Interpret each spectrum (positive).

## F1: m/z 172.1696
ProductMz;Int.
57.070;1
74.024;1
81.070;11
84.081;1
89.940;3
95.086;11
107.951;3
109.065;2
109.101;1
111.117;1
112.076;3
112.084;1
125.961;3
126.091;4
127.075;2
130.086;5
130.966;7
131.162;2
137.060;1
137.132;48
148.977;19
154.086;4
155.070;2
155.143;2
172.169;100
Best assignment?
Fragment formulas: 137.132 C10H17+, 95.086 C7H11+, 81.070 C6H9+. Best ion formula, uncertain: C10H22NO+. Retention 2.8 min.

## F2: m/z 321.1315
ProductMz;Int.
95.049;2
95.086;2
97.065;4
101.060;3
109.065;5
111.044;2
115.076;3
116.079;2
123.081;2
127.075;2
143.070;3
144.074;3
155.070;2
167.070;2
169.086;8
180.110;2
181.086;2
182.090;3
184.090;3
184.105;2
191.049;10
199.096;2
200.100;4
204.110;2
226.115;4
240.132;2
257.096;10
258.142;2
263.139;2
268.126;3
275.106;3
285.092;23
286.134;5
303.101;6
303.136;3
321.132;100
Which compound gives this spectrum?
Best ion formula, uncertain: C12H26KO7+. This ion alone may not settle the call. Retention 2.9 min.

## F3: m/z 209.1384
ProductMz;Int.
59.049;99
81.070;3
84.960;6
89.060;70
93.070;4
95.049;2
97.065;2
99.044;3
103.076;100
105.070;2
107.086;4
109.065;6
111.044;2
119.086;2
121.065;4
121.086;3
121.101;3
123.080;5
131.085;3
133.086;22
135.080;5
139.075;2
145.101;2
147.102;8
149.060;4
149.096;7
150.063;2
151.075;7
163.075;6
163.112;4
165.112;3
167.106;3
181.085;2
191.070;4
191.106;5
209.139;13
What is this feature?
Fragments: 133.086 C6H13O3+, 103.076 C5H11O2+, 89.060 C4H9O2+, 59.049 C3H7O+. [M+H]+ of C9H20O5, probably COCCOCCOCCOCCO. Class: Organooxygen compounds. Retention 2.9 min.
Possible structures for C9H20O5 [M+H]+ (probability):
81% COCCOCCOCCOCCO
19% something else

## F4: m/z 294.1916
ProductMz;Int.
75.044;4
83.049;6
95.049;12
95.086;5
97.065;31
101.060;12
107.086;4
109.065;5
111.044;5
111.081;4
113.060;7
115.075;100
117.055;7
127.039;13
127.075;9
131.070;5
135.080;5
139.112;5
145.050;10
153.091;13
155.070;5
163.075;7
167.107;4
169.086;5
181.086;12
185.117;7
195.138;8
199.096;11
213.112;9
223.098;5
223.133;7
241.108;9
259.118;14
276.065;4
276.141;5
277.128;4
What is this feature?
Assigned ions: 153.091 C9H13O2+, 127.039 C6H7O3+, 115.075 C6H11O2+, 97.065 C6H9O+. C13H28NO6+; most likely C13H24O6 as [M+NH4]+. No structure assigned. Retention 2.9 min.

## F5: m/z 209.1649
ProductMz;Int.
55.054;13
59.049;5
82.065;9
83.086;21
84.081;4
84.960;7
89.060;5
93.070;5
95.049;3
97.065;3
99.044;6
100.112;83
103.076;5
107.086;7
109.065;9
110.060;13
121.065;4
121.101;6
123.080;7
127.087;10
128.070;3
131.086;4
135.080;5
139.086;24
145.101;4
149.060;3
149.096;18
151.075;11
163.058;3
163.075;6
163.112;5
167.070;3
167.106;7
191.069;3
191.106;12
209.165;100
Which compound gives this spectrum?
Peaks explained: 149.096 C10H13O+, 139.086 C7H11N2O+, 110.060 C6H8NO+, 100.112 C6H14N+, 83.086 C6H11+, 55.054 C4H7+. C12H21N2O+; most likely C12H20N2O as [M+H]+. No structure assigned. Retention 3.0 min.

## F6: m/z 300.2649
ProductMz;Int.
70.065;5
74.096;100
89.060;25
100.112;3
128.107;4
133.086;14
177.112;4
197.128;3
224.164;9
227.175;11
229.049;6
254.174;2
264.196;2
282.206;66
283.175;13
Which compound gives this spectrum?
By mass alone: 89.060 C4H9O2+, 74.096 C4H12N+, 70.065 C4H8N+. Retention 3.0 min.

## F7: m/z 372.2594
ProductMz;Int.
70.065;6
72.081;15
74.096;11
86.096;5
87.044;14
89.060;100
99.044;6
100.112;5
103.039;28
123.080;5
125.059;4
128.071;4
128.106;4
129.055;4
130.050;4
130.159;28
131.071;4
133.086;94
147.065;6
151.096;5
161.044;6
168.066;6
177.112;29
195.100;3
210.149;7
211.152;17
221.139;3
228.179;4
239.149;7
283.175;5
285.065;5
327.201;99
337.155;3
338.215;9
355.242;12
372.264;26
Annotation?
Peaks explained: 327.201 C14H31O8+, 133.086 C6H13O3+, 89.060 C4H9O2+. Best ion formula, uncertain: C16H38NO8+. Class: Organooxygen compounds. Retention 3.0 min.

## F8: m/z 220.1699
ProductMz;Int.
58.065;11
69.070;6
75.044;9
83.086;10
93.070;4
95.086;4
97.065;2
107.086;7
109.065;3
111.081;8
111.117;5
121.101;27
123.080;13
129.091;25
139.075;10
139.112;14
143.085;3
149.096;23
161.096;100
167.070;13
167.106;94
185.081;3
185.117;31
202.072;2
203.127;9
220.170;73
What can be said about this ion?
Main product ions: 161.096 C11H13O+, 149.096 C10H13O+, 121.101 C9H13+. Best ion formula, uncertain: C14H22NO+. Retention 3.1 min.

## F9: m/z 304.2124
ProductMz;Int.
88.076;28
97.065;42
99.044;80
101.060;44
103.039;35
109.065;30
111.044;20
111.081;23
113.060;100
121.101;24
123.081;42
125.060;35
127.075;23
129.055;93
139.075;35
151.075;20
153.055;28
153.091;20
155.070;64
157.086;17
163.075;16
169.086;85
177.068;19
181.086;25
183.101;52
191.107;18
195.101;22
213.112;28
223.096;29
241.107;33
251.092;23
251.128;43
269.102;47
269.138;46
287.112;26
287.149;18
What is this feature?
Fragment formulas: 155.070 C8H11O3+, 129.055 C6H9O3+, 113.060 C6H9O2+, 99.044 C5H7O2+. Best ion formula, uncertain: C15H30NO5+. Retention 3.1 min.

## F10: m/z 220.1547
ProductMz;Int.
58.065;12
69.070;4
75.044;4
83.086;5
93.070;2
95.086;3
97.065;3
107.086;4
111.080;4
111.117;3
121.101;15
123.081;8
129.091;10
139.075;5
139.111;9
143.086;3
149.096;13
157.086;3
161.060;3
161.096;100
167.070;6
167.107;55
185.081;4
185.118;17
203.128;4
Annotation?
Fragments: 185.118 C10H17O3+, 167.107 C10H15O2+, 121.101 C9H13+. C10H22NO4+; most likely C10H18O4 as [M+NH4]+. No structure assigned. Retention 3.1 min.

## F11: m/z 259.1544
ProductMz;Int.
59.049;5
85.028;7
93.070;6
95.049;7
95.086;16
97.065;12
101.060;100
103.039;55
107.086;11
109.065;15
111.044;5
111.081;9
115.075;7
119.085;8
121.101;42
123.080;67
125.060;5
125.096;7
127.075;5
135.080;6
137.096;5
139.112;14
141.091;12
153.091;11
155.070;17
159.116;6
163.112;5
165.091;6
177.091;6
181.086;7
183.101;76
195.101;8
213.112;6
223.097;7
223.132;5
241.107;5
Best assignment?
Assigned ions: 183.101 C10H15O3+, 155.070 C8H11O3+, 121.101 C9H13+, 103.039 C4H7O3+, 101.060 C5H9O2+, 95.086 C7H11+. Best ion formula, uncertain: C13H23O5+. Retention 3.1 min.

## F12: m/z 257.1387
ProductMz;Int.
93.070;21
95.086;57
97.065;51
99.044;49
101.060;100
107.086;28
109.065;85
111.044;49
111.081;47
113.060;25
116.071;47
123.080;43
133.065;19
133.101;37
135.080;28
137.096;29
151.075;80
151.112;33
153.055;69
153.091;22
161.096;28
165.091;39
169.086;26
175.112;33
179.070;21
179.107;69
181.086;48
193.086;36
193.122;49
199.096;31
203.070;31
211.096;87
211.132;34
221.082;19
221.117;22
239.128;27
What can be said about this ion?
Fragments: 211.096 C11H15O4+, 179.107 C11H15O2+, 153.055 C8H9O3+, 151.075 C9H11O2+, 109.065 C7H9O+, 101.060 C5H9O2+. C13H21O5+; most likely C13H20O5 as [M+H]+. No structure assigned. Retention 3.3 min.

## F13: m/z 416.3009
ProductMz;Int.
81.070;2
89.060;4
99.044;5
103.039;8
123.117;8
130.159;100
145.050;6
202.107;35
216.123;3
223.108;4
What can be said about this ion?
Best ion formula, uncertain: C22H42NO6+. The call may need more than this one scan. Retention 3.3 min.

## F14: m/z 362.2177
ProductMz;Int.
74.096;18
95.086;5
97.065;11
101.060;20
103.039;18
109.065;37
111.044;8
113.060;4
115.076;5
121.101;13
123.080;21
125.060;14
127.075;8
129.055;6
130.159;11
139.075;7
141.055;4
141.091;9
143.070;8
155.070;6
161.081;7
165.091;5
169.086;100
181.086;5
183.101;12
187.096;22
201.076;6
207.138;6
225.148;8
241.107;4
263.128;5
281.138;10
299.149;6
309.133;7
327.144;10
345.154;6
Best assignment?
Assigned ions: 187.096 C9H15O4+, 169.086 C9H13O3+, 109.065 C7H9O+, 101.060 C5H9O2+. C17H32NO7+; most likely C17H28O7 as [M+NH4]+. No structure assigned. Retention 3.4 min.

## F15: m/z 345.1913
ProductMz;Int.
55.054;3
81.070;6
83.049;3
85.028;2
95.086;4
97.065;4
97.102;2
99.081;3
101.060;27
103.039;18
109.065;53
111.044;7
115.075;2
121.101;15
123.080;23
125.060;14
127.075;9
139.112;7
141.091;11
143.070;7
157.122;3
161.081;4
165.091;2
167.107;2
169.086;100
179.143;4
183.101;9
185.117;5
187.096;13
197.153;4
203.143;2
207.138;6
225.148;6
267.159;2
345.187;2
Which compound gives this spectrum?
Assigned ions: 169.086 C9H13O3+, 109.065 C7H9O+. C17H29O7+; most likely C17H28O7 as [M+H]+. No structure assigned. Retention 3.4 min.

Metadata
Organism listed for the study: Cyanobacteria
Mass spectrometer: Q Exactive
Study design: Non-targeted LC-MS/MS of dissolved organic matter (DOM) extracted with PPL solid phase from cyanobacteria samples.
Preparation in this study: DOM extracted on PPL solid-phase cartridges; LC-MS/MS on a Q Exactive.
Material: dissolved organic matter PPL extract
Extract: PPL solid phase extraction
Title: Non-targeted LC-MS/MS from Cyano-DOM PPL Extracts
